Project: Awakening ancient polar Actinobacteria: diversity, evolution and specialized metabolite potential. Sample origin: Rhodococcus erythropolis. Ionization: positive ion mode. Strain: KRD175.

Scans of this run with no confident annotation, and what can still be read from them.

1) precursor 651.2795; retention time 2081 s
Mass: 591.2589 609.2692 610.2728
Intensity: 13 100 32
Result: Mass differences fit C2H2O to 609.2692, C2H4O2 to 591.2589.

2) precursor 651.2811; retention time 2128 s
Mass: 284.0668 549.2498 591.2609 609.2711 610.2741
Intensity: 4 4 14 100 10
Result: Formula candidates: C34H44NaO11+ 0.08. Mass differences fit C2H2O to 609.2711.

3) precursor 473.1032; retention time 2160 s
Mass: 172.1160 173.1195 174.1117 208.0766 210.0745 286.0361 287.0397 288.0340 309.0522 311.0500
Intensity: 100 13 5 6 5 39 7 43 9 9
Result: Formula candidates: C22H21N2O8S+ 0.19.

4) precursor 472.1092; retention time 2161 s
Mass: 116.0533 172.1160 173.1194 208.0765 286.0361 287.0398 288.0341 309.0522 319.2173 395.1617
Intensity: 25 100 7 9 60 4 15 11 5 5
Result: No confident match or formula.

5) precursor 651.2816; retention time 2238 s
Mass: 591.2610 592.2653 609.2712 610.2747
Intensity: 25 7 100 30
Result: Formula candidates: C34H44NaO11+ 0.13. Mass differences fit C2H2O to 609.2712, C2H4O2 to 591.2610.

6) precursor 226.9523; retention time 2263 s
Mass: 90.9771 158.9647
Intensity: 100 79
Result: Reads as inorganic or metal-containing ion.

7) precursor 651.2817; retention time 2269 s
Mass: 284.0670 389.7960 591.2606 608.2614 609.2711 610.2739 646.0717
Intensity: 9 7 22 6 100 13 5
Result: Mass differences fit C2H2O to 609.2711, C2H4O2 to 591.2606.

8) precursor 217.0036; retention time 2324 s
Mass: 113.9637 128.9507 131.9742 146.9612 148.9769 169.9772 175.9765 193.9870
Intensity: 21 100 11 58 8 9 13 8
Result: Reads as inorganic or metal-containing ion.

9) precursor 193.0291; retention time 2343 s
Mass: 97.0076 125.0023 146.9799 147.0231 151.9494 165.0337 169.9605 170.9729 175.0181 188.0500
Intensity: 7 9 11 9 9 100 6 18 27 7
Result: Mass differences fit H2O to 175.0181, CO to 165.0337.

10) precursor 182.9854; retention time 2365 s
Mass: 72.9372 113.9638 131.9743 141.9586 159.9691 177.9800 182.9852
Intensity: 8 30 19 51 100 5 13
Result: Reads as inorganic or metal-containing ion.

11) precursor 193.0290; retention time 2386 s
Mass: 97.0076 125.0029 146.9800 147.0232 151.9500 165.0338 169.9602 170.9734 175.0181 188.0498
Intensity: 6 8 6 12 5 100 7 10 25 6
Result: Mass differences fit H2O to 175.0181, CO to 165.0338, CH2O2 to 147.0232.

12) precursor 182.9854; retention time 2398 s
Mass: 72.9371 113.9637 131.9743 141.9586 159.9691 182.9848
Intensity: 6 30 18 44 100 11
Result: Reads as inorganic or metal-containing ion.

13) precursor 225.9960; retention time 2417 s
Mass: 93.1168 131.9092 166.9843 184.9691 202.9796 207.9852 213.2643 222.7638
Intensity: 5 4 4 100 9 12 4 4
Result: Reads as iron adduct ion (FeC11H8NO+).

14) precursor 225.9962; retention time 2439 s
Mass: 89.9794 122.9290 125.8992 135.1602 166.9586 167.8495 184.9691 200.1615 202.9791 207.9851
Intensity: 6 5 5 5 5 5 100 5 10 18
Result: Reads as iron adduct ion (FeC11H8NO+).

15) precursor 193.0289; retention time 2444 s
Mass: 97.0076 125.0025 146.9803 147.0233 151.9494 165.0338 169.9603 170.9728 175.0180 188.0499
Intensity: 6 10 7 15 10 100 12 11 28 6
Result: Mass differences fit H2O to 175.0180, CO to 165.0338, CH2O2 to 147.0233.
